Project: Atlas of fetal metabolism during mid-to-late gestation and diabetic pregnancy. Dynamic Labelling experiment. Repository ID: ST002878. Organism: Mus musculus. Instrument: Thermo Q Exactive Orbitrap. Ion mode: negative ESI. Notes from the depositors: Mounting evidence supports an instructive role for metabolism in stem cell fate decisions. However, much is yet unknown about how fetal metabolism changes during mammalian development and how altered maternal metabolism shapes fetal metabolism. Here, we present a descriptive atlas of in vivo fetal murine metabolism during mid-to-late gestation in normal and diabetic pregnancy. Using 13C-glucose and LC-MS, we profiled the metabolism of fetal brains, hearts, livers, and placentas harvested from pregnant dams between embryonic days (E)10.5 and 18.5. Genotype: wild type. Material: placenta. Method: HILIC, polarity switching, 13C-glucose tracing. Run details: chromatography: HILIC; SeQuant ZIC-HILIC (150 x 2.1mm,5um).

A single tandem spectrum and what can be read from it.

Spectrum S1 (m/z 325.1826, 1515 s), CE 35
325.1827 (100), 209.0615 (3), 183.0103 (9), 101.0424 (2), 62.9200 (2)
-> Ion formula probably C18H29O3S-.
